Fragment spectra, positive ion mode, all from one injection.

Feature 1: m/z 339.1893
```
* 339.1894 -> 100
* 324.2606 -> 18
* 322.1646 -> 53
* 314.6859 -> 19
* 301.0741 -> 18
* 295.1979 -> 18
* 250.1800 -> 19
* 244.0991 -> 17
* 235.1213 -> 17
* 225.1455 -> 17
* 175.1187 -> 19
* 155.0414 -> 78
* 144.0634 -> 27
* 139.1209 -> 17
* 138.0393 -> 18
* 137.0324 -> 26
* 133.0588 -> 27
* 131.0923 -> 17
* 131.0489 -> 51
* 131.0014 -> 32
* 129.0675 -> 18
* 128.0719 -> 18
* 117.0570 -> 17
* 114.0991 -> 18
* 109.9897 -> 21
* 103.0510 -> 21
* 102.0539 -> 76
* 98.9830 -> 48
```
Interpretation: C15H28N2NaO5+; most likely C15H28N2O5 as [M+Na]+. No structure assigned. This scan alone may not settle the call. (p = 0.73). tR 430 s.
Peak formulas, by exact mass: 339.1894: C15H28N2NaO5+ (precursor); 295.1979: C14H28N2NaO3+ (loss of CO2); 250.1800: C15H24NO2+ (loss of H4NNaO3); 175.1187: C9H16N2Na+; 155.0414: C4H8N2NaO3+; 138.0393: C3H8NO5+; 133.0588: C4H9N2O3+; 131.0489: C9H7O+; 102.0539: C4H8NO2+

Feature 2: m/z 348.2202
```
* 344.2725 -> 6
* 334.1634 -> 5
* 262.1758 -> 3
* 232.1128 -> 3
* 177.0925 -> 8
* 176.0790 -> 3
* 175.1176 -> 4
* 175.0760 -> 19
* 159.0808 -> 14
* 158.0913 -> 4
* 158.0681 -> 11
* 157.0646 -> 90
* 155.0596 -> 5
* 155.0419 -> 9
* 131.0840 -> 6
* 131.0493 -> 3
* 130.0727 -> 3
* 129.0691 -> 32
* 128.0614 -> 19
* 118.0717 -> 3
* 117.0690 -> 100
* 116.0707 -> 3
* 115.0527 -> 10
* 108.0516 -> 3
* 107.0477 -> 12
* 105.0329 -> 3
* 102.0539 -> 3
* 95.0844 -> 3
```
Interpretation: No confident match or formula. tR 442 s.

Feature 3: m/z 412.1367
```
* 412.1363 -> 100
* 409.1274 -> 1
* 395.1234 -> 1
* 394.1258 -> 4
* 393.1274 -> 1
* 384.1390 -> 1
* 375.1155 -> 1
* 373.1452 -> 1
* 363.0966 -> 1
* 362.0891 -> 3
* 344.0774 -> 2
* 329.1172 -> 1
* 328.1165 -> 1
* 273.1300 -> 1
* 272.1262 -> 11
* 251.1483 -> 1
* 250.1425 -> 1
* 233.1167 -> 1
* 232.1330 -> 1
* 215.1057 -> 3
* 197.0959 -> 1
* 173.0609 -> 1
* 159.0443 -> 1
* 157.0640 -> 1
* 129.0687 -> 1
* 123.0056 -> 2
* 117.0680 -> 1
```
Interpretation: [M+Na]+ of C20H23NO7; best candidate, uncertain: AI-77-F, CC(C)CC(NC(=O)C(O)C1C=CC(=O)O1)C1Cc2cccc(O)c2C(=O)O1. Likely class: Benzopyrans. (p = 0.59). tR 448 s.
Peak formulas, by exact mass: 412.1363: C20H23NNaO7+ (precursor); 394.1258: C20H21NNaO6+ (loss of H2O); 384.1390: C19H23NNaO6+ (loss of CO); 233.1167: C14H17O3+; 232.1330: C14H18NO2+; 215.1057: C14H15O2+; 197.0959: C14H13O+; 159.0443: C10H7O2+; 157.0640: C11H9O+; 129.0687: C10H9+
Structure candidates for C20H23NO7 [M+Na]+, most likely first: AI-77-F, CC(C)CC(NC(=O)C(O)C1C=CC(=O)O1)C1Cc2cccc(O)c2C(=O)O1: 59%; CC(CO)CC(NC(=O)C(O)C1C=CC(=O)O1)C1Cc2ccccc2C(=O)O1 (in silico): 3%; other: 38%

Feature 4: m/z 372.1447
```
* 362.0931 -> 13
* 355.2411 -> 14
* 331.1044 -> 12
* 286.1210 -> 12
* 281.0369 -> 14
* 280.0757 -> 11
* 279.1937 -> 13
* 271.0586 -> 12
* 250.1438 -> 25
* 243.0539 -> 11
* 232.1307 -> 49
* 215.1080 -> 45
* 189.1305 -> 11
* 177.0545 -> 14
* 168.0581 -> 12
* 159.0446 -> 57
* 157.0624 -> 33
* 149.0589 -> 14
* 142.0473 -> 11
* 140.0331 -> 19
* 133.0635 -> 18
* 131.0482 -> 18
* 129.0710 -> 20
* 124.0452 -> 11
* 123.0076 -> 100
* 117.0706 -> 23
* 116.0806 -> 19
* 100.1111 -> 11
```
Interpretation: Tentative composition C20H22NO6+. This ion alone may not settle the call. (p = 0.64). tR 449 s.
Peak formulas, by exact mass: 271.0586: C15H11O5+; 232.1307: C14H18NO2+; 177.0545: C10H9O3+; 159.0446: C10H7O2+; 157.0624: C11H9O+; 149.0589: C9H9O2+; 142.0473: C6H8NO3+; 140.0331: C6H6NO3+; 133.0635: C9H9O+; 131.0482: C9H7O+; 129.0710: C10H9+; 117.0706: C9H9+; 100.1111: C6H14N+

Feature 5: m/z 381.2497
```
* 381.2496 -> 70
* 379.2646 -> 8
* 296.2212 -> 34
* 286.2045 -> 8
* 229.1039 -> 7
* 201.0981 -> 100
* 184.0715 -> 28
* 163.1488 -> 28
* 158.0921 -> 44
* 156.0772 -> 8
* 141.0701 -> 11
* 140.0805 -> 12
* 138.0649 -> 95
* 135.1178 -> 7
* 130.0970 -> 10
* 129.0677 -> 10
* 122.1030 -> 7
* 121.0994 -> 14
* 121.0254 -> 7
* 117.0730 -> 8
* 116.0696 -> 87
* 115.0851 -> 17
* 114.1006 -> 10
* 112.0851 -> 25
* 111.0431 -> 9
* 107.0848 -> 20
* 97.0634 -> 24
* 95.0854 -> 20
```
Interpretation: By mass alone: 163.1488 C12H19+, 135.1178 C10H15+, 116.0696 C5H10NO2+, 115.0851 C5H11N2O+. tR 450 s.

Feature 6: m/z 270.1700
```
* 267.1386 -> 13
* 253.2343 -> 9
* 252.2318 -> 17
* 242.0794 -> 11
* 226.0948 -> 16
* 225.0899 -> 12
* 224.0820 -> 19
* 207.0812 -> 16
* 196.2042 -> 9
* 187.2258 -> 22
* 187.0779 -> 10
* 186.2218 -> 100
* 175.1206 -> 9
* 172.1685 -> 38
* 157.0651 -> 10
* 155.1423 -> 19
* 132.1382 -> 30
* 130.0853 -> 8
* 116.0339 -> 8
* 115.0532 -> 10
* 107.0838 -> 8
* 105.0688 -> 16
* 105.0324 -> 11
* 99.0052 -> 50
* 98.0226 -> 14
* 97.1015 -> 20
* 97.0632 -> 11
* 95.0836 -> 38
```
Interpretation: By mass alone: 132.1382 C7H18NO+, 97.1015 C7H13+. tR 454 s.

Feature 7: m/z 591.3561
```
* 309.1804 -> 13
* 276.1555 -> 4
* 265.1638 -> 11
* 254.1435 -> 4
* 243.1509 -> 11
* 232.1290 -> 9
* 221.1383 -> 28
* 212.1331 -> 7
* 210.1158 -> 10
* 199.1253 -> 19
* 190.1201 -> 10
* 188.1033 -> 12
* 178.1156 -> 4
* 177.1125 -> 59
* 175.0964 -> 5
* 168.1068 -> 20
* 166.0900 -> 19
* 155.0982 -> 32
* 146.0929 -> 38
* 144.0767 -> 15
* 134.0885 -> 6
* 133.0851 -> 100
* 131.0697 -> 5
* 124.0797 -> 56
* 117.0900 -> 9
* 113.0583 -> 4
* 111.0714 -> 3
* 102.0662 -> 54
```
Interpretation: [M+H]+ of C26H54O14; best candidate, uncertain: HO-PEG13-OH, OCCOCCOCCOCCOCCOCCOCCOCCOCCOCCOCCOCCOCCO. Likely class: Organooxygen compounds. (p = 0.59). tR 456 s.
Peak formulas, by exact mass: 309.1804: C21H25O2+; 265.1638: C12H25O6+; 221.1383: C10H21O5+; 177.1125: C8H17O4+; 175.0964: C8H15O4+; 133.0851: C6H13O3+; 131.0697: C6H11O3+; 117.0900: C6H13O2+
Structure candidates for C26H54O14 [M+H]+, most likely first: HO-PEG13-OH, OCCOCCOCCOCCOCCOCCOCCOCCOCCOCCOCCOCCOCCO: 59%; other: 41%

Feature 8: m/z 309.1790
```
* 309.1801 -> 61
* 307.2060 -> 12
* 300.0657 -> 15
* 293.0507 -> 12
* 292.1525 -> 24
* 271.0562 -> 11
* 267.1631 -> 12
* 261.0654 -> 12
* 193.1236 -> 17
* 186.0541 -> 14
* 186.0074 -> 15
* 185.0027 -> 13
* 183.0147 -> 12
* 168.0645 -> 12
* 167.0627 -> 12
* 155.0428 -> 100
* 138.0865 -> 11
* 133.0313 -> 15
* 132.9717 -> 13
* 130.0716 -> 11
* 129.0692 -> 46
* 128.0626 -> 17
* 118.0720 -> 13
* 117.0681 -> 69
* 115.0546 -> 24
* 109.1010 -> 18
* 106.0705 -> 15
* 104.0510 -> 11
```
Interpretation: Precursor loses NH3 to 292.1525. Formula candidates: C13H29N2O4S+ (score 0.12, explains 62%). tR 457 s.

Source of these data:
Source: Photorhabdus or Xenorhabdus
Instrument: impact
Preparation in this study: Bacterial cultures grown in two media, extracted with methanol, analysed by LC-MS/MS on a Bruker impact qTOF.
Material: bacterial culture extract
Method: Bruker impact qTOF LC-MS/MS
Extract: methanol
Study: PhotoXeno Thai screen
Accession: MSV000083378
